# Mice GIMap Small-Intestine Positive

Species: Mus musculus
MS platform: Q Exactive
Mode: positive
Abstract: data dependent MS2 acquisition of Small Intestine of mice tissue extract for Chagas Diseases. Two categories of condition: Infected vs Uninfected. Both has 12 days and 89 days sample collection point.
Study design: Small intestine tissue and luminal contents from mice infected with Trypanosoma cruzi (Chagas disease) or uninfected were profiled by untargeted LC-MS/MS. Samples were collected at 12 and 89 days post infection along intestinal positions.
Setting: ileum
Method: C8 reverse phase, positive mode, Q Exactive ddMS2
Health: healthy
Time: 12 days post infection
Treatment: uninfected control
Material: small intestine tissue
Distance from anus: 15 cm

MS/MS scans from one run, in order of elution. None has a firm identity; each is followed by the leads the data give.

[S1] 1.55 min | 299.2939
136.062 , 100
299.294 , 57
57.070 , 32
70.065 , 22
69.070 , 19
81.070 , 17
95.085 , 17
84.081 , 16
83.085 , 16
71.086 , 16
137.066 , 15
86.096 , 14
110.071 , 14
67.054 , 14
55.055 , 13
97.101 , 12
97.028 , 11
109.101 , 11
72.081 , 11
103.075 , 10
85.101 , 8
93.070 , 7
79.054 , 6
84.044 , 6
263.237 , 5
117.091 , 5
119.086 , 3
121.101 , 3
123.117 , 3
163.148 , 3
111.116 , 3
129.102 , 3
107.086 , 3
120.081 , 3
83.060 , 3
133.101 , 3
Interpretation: By mass alone: 117.091 C6H13O2+, 103.075 C5H11O2+, 97.101 C7H13+, 97.028 C5H5O2+, 95.085 C7H11+, 93.070 C7H9+, 86.096 C5H12N+, 85.101 C6H13+, 84.081 C5H10N+, 84.044 C4H6NO+, 83.085 C6H11+, 81.070 C6H9+, 79.054 C6H7+, 72.081 C4H10N+, 71.086 C5H11+, 70.065 C4H8N+, 69.070 C5H9+, 67.054 C5H7+, 57.070 C4H9+, 55.055 C4H7+. Possible markers: 84.081 (lysine or pipecolate immonium), 70.065 (proline immonium).

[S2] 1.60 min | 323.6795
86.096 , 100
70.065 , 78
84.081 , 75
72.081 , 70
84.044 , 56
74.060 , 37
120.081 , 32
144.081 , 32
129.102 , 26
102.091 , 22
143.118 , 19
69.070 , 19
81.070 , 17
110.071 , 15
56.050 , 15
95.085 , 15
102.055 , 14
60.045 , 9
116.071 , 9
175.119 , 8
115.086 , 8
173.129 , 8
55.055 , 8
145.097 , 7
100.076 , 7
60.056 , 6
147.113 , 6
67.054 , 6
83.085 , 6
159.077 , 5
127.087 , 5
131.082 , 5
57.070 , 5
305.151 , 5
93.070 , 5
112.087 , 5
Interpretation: By mass alone: 120.081 C8H10N+, 116.071 C5H10NO2+, 115.086 C5H11N2O+, 110.071 C5H8N3+, 102.091 C5H12NO+, 102.055 C4H8NO2+, 100.076 C5H10NO+, 95.085 C7H11+, 86.096 C5H12N+, 84.081 C5H10N+, 84.044 C4H6NO+, 83.085 C6H11+, 81.070 C6H9+, 74.060 C3H8NO+, 72.081 C4H10N+, 70.065 C4H8N+, 69.070 C5H9+, 67.054 C5H7+, 60.045 C2H6NO+, 57.070 C4H9+, 56.050 C3H6N+, 55.055 C4H7+. Possible markers: 120.081 (phenylalanine immonium), 110.071 (histidine immonium), 86.096 (leucine or isoleucine immonium).

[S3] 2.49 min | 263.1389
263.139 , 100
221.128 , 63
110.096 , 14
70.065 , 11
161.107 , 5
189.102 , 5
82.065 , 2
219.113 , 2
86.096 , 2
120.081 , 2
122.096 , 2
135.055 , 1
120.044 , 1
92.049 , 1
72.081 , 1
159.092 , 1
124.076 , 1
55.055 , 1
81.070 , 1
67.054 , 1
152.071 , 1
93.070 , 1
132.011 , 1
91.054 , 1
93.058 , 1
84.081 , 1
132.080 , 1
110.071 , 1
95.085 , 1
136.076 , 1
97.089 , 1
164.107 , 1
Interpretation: Likely formula C14H18N2O3 ([M+H]+, ion C14H19N2O3+). Estimated probability 0.82.
Peak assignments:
- 70.065: C4H8N+
- 110.096: C7H12N+
- 161.107: C10H13N2+
- 189.102: C11H13N2O+ (loss of C3H6O2)
- 221.128: C12H17N2O2+ (loss of C2H2O)
- 263.139: precursor

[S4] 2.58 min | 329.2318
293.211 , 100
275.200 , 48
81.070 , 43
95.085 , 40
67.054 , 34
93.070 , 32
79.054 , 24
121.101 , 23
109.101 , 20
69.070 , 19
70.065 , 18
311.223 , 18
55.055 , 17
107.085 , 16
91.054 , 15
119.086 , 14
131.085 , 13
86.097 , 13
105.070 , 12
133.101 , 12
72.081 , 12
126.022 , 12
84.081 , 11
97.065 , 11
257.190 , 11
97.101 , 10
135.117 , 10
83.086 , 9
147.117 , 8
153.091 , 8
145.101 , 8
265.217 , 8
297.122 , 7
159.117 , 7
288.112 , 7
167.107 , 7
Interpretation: Mass differences fit 2 H2O to 293.211, 3 H2O to 275.200. By mass alone: 145.101 C11H13+, 135.117 C10H15+, 133.101 C10H13+, 121.101 C9H13+, 119.086 C9H11+, 109.101 C8H13+, 107.085 C8H11+, 105.070 C8H9+, 97.101 C7H13+, 97.065 C6H9O+, 95.085 C7H11+, 93.070 C7H9+, 91.054 C7H7+, 86.097 C5H12N+, 84.081 C5H10N+, 83.086 C6H11+, 81.070 C6H9+, 79.054 C6H7+, 72.081 C4H10N+, 70.065 C4H8N+, 69.070 C5H9+, 67.054 C5H7+, 55.055 C4H7+. Possible markers: 70.065 (proline immonium).

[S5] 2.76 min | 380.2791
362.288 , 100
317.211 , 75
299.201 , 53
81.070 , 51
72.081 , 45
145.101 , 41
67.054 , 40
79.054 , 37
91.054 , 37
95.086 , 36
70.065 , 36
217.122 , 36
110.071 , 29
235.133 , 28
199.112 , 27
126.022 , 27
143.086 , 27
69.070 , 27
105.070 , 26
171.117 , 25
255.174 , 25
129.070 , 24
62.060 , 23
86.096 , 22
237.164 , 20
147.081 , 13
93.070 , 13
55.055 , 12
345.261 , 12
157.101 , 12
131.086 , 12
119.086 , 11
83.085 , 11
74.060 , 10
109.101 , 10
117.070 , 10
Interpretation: Best ion formula, uncertain: C22H38NO4+. A better scan would help confirm this. Estimated probability 0.85.
Peak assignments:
- 55.055: C4H7+
- 62.060: C2H8NO+
- 67.054: C5H7+
- 69.070: C5H9+
- 70.065: C4H8N+
- 72.081: C4H10N+
- 74.060: C3H8NO+
- 79.054: C6H7+
- 81.070: C6H9+
- 83.085: C6H11+
- 86.096: C5H12N+
- 91.054: C7H7+
- 93.070: C7H9+
- 95.086: C7H11+
- 105.070: C8H9+
- 109.101: C8H13+
- 117.070: C9H9+
- 119.086: C9H11+
- 129.070: C10H9+
- 131.086: C10H11+
- 143.086: C11H11+
- 145.101: C11H13+
- 147.081: C10H11O+
- 157.101: C12H13+
- 171.117: C13H15+
- 199.112: C14H15O+
- 235.133: C14H19O3+
- 299.201: C20H27O2+ (loss of C2H11NO2)
- 317.211: C20H29O3+ (loss of C2H9NO)

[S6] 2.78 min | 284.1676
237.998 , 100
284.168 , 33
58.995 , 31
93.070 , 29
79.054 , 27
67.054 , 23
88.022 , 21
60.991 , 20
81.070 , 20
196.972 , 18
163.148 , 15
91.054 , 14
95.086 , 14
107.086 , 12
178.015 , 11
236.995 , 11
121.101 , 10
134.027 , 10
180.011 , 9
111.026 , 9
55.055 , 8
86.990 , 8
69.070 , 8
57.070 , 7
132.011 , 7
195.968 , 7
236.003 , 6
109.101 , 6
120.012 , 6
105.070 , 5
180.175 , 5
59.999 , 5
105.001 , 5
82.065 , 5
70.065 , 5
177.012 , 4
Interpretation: The ion is C15H26NO2S+. Estimated probability 0.98.
Peak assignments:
- 55.055: C4H7+
- 57.070: C4H9+
- 58.995: C2H3S+
- 67.054: C5H7+
- 69.070: C5H9+
- 70.065: C4H8N+
- 79.054: C6H7+
- 81.070: C6H9+
- 82.065: C5H8N+
- 86.990: C3H3OS+
- 88.022: C3H6NS+
- 91.054: C7H7+
- 93.070: C7H9+
- 95.086: C7H11+
- 105.001: C3H5O2S+
- 105.070: C8H9+
- 107.086: C8H11+
- 109.101: C8H13+
- 111.026: C6H7S+
- 120.012: C3H6NO2S+
- 121.101: C9H13+
- 132.011: C4H6NO2S+
- 134.027: C4H8NO2S+
- 163.148: C12H19+
- 180.175: C12H22N+
- 284.168: precursor

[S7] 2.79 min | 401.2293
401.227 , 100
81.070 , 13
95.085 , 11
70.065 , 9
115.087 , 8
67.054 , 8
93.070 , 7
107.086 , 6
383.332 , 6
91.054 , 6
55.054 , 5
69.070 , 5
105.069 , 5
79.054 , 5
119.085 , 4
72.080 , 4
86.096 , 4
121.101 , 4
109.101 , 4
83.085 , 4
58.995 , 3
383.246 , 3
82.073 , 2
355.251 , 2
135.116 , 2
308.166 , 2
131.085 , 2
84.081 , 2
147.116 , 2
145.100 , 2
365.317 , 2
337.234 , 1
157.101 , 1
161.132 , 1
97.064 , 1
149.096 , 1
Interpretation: By mass alone: 157.101 C12H13+, 149.096 C10H13O+, 131.085 C10H11+, 121.101 C9H13+, 119.085 C9H11+, 115.087 C5H11N2O+, 109.101 C8H13+, 107.086 C8H11+, 105.069 C8H9+, 95.085 C7H11+, 93.070 C7H9+, 91.054 C7H7+, 86.096 C5H12N+, 84.081 C5H10N+, 83.085 C6H11+, 81.070 C6H9+, 79.054 C6H7+, 72.080 C4H10N+, 70.065 C4H8N+, 69.070 C5H9+, 67.054 C5H7+, 55.054 C4H7+. Possible markers: 91.054 (benzyl or tropylium), 86.096 (leucine or isoleucine immonium), 70.065 (proline immonium). Candidate ion formulas, none certain: C20H29N6O3+ (score 0.19, explains 91%).

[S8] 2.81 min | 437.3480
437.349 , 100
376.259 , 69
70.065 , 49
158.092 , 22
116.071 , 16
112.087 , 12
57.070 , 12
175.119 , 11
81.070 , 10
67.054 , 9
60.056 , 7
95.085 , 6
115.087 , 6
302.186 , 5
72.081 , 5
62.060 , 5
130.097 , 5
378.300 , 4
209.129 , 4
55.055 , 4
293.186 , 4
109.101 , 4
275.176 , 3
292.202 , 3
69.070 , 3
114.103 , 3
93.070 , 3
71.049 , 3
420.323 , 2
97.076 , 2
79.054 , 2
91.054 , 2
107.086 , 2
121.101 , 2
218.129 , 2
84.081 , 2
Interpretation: A weak lead: FA 18:2 amide of arginine, C24H44N4O3, [M+H]+. Estimated probability 0.51.
Peak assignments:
- 55.055: C4H7+
- 57.070: C4H9+
- 62.060: C2H8NO+
- 67.054: C5H7+
- 69.070: C5H9+
- 70.065: C4H8N+
- 71.049: C4H7O+
- 72.081: C4H10N+
- 81.070: C6H9+
- 93.070: C7H9+
- 95.085: C7H11+
- 109.101: C8H13+
- 112.087: C5H10N3+
- 114.103: C5H12N3+
- 115.087: C5H11N2O+
- 116.071: C5H10NO2+
- 130.097: C5H12N3O+
- 158.092: C6H12N3O2+
- 175.119: C6H15N4O2+
- 209.129: C11H17N2O2+
- 292.202: C16H26N3O2+
- 293.186: C16H25N2O3+
- 378.300: C23H40NO3+ (loss of CH5N3)
- 437.349: precursor

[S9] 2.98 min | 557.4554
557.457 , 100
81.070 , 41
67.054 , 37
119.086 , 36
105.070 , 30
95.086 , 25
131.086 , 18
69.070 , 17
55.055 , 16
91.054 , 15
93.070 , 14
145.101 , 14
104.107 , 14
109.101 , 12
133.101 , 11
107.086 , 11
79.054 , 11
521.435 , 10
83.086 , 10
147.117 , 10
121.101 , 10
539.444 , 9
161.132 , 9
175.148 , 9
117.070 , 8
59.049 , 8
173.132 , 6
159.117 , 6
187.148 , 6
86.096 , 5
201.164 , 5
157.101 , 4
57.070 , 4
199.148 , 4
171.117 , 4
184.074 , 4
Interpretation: Mass differences fit H2O to 539.444, 2 H2O to 521.435. By mass alone: 173.132 C13H17+, 171.117 C13H15+, 161.132 C12H17+, 159.117 C12H15+, 157.101 C12H13+, 147.117 C11H15+, 145.101 C11H13+, 133.101 C10H13+, 131.086 C10H11+, 121.101 C9H13+, 119.086 C9H11+, 117.070 C9H9+, 109.101 C8H13+, 107.086 C8H11+, 105.070 C8H9+, 104.107 C5H14NO+, 95.086 C7H11+, 93.070 C7H9+, 91.054 C7H7+, 86.096 C5H12N+, 83.086 C6H11+, 81.070 C6H9+, 79.054 C6H7+, 69.070 C5H9+, 67.054 C5H7+, 59.049 C3H7O+, 57.070 C4H9+, 55.055 C4H7+. Possible markers: 104.107 (choline), 91.054 (benzyl or tropylium).

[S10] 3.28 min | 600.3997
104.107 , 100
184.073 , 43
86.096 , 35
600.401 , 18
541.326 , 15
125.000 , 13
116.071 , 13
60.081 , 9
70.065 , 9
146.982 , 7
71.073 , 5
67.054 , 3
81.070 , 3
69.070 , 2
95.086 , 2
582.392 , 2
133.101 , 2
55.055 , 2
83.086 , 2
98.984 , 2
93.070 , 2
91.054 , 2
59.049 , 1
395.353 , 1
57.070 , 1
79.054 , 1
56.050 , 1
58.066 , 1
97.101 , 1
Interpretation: Likely formula C30H60NO7P ([M+Na]+, ion C30H60NNaO7P+). Class: Glycerophospholipids. Estimated probability 0.95.
Peak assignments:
- 60.081: C3H10N+
- 70.065: C4H8N+
- 86.096: C5H12N+
- 104.107: C5H14NO+
- 116.071: C5H10NO2+
- 146.982: C2H5NaO4P+
- 541.326: C27H51NaO7P+ (loss of C3H9N)
- 600.401: precursor

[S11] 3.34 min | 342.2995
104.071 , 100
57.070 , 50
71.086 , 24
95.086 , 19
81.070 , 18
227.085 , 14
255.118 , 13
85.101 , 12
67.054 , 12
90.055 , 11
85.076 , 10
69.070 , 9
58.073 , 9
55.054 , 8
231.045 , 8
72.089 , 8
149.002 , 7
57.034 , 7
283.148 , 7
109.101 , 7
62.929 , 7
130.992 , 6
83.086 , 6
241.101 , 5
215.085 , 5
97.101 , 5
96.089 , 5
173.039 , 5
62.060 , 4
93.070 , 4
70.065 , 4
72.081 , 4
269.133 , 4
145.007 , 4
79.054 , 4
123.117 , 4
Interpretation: Candidate ion formulas, none certain: C20H40NO3+ (score 0.58, explains 68%). Top candidate: [M+H]+ of C20H39NO3. Assuming C20H40NO3+: fragments: 109.101 C8H13+, 104.071 C4H10NO2+, 97.101 C7H13+, 95.086 C7H11+, 93.070 C7H9+, 90.055 C3H8NO2+, 85.101 C6H13+, 83.086 C6H11+, 81.070 C6H9+, 72.081 C4H10N+, 71.086 C5H11+, 70.065 C4H8N+, 69.070 C5H9+, 67.054 C5H7+, 62.060 C2H8NO+, 57.070 C4H9+, 57.034 C3H5O+, 55.054 C4H7+. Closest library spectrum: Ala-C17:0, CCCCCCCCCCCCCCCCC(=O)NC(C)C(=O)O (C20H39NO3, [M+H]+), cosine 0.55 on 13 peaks; too weak to name it.

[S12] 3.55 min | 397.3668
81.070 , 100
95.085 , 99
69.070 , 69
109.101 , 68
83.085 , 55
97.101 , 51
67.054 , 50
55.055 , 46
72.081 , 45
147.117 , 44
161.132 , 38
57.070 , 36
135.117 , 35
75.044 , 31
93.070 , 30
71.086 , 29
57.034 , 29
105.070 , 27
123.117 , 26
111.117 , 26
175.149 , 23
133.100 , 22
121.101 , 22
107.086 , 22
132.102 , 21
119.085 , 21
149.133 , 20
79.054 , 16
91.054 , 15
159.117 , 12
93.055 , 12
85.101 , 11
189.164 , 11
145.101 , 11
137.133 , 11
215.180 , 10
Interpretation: Likely formula C25H48O3 ([M+H]+, ion C25H49O3+). Estimated probability 0.81.
Peak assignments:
- 55.055: C4H7+
- 57.034: C3H5O+
- 57.070: C4H9+
- 67.054: C5H7+
- 69.070: C5H9+
- 71.086: C5H11+
- 75.044: C3H7O2+
- 79.054: C6H7+
- 81.070: C6H9+
- 83.085: C6H11+
- 85.101: C6H13+
- 91.054: C7H7+
- 93.055: C3H9O3+
- 93.070: C7H9+
- 95.085: C7H11+
- 97.101: C7H13+
- 105.070: C8H9+
- 107.086: C8H11+
- 109.101: C8H13+
- 111.117: C8H15+
- 119.085: C9H11+
- 121.101: C9H13+
- 123.117: C9H15+
- 133.100: C10H13+
- 135.117: C10H15+
- 137.133: C10H17+
- 145.101: C11H13+
- 147.117: C11H15+
- 149.133: C11H17+
- 159.117: C12H15+
- 161.132: C12H17+
- 175.149: C13H19+
- 189.164: C14H21+
- 215.180: C16H23+

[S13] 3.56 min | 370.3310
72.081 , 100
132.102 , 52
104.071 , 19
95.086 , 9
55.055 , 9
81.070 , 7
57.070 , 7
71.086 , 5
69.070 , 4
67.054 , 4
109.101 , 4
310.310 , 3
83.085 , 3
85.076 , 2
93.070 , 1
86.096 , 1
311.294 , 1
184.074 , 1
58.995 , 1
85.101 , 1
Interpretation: [M+H]+ of C22H43NO3; a weak lead is 2-(heptadecanoylamino)pentanoic acid, CCCCCCCCCCCCCCCCC(=O)NC(CCC)C(=O)O or something close to it. Class: Carboxylic acids and derivatives. Estimated probability 0.52.
Peak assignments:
- 55.055: C4H7+
- 57.070: C4H9+
- 67.054: C5H7+
- 69.070: C5H9+
- 71.086: C5H11+
- 72.081: C4H10N+
- 81.070: C6H9+
- 95.086: C7H11+
- 104.071: C4H10NO2+
- 109.101: C8H13+
- 132.102: C6H14NO2+
Candidates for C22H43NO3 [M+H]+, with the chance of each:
- 2-(heptadecanoylamino)pentanoic acid, CCCCCCCCCCCCCCCCC(=O)NC(CCC)C(=O)O, p=11%
- not listed, p=89%

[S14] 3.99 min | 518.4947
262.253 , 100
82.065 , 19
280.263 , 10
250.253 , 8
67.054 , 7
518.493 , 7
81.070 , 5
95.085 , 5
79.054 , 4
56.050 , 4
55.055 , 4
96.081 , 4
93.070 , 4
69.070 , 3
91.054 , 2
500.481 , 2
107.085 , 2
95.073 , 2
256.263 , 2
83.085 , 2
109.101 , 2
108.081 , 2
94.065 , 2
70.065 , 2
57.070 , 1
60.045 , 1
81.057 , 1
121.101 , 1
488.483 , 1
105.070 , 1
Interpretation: A weak lead: Cer 34:2;O2, C34H65NO3, [M+H-H2O]+. Estimated probability 0.59.
Peak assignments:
- 55.055: C4H7+
- 56.050: C3H6N+
- 67.054: C5H7+
- 79.054: C6H7+
- 81.070: C6H9+
- 82.065: C5H8N+
- 95.085: C7H11+
- 96.081: C6H10N+
- 250.253: C17H32N+
- 262.253: C18H32N+
- 280.263: C18H34NO+
- 518.493: precursor

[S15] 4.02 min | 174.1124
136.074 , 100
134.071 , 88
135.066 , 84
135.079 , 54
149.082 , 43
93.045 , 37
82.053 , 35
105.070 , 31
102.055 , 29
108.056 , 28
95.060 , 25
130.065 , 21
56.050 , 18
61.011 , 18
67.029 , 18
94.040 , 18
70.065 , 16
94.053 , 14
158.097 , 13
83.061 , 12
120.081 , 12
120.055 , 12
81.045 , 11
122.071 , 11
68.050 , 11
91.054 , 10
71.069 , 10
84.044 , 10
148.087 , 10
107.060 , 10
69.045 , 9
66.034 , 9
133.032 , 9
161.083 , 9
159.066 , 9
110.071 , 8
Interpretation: Best ion formula, uncertain: C8H16NO3+. This spectrum alone may not be enough to confirm it. Much of the strong signal is not assigned to this ion.
